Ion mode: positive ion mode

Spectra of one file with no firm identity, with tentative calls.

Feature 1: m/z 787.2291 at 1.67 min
strong (>30%): 317.0654 [C16H13O7+] 479.1180 [C22H23O12+]
medium (5-30%): 71.0497 [C4H7O+] 85.0288 [C4H5O2+]
weak (<5%): 92.0296 641.1710 [C28H33O17+]
ID: Tentatively COc1cc(-c2oc3cc(OC4OC(COC5OC(C)C(O)C(O)C5O)C(O)C(O)C4O)cc(O)c3c(=O)c2OC2OC(CO)C(O)C(O)C2O)ccc1O or a related isomer (C34H42O21, [M+H]+). (p = 0.53).
Structure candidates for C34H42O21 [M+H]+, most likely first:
  COc1cc(-c2oc3cc(OC4OC(CO)C(O)C(O)C4O)cc(O)c3c(=O)c2OC2OC(COC3OC(C)C(O)C(O)C3O)C(O)C(O)C2O)ccc1O: 12%
  COc1cc(-c2oc3cc(OC4OC(CO)C(O)C(O)C4O)cc(O)c3c(=O)c2OC2OC(CO)C(O)C(O)C2OC2OC(C)C(O)C(O)C2O)ccc1O: 6%
  COc1cc(-c2oc3cc(OC4OC(COC5OC(C)C(O)C(O)C5O)C(O)C(O)C4O)cc(O)c3c(=O)c2OC2OC(CO)C(O)C(O)C2O)ccc1O: 5%
  COc1ccc(-c2oc3cc(OC4OC(CO)C(O)C(O)C4O)cc(O)c3c(=O)c2OC2OC(COC3OC(C)C(O)C(O)C3O)C(O)C(O)C2O)cc1O: 5%
  not listed: 72%

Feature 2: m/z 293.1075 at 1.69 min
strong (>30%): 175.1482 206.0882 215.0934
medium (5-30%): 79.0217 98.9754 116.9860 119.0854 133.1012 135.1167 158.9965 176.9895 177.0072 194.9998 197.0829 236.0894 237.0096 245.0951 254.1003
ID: Not annotated.

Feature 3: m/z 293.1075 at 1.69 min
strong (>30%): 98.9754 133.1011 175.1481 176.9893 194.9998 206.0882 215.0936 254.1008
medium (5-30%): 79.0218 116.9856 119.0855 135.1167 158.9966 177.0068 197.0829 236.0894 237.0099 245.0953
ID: Not annotated.
